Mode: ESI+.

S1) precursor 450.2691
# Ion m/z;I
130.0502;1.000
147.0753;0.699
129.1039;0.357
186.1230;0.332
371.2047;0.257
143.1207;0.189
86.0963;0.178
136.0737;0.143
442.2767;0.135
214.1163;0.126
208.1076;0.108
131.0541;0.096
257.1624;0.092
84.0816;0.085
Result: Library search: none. Formula: undetermined. Small ions: 130.0502 C5H8NO3+, 86.0963 C5H12N+. Often a marker: 86.0963 (leucine or isoleucine immonium); isomers are possible. Eluted at 3.4 min.

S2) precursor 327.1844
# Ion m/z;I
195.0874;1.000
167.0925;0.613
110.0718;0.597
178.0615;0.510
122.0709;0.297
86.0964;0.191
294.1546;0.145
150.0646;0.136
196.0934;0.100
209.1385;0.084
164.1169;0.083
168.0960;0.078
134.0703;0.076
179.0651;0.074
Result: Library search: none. Formula: undetermined. Small ions: 167.0925 C7H11N4O+, 122.0709 C6H8N3+, 86.0964 C5H12N+. Often a marker: 86.0964 (leucine or isoleucine immonium); isomers are possible. Eluted at 3.7 min.

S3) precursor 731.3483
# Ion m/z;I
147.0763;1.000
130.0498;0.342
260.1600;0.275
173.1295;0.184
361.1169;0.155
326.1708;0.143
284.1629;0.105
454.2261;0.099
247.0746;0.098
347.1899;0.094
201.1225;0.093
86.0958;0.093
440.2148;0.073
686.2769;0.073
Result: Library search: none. Formula: undetermined. Small ions: 147.0763 C5H11N2O3+, 130.0498 C5H8NO3+, 86.0958 C5H12N+. Eluted at 4.1 min.

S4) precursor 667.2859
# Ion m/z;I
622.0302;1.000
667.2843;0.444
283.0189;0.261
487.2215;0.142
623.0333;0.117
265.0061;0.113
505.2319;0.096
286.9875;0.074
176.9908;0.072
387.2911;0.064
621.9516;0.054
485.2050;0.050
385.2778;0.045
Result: The ion is C31H49NaO12P+. Much of the strong signal is not assigned to this ion. Eluted at 6.6 min.

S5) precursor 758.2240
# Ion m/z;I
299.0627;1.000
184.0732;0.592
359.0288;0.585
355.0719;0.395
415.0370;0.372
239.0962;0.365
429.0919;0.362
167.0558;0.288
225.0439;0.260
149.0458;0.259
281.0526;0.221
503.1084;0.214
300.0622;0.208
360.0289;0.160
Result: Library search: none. Formula: undetermined. Small ions: 167.0558 C6H7N4O2+, 149.0458 C6H5N4O+. Eluted at 13.1 min.

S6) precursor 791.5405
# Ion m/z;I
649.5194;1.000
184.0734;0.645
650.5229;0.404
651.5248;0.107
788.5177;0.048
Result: The ion is C45H77NO8P+. Likely class: Glycerophospholipids. What was isolated is the M+1 isotope of that ion. Eluted at 13.2 min.

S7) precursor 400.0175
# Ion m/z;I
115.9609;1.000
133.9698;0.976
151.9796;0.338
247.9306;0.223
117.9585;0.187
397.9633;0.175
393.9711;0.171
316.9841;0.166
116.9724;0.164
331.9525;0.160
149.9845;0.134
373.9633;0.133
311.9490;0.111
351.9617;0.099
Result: Reads as inorganic or metal-containing ion. Eluted at 13.4 min.

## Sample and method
Source given for the study: food metagenome
Mass spectrometer: maXis
Sample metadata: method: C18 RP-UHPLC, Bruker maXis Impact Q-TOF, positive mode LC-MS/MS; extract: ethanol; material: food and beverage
Dataset: Global Foodomics dataset 3500
Repository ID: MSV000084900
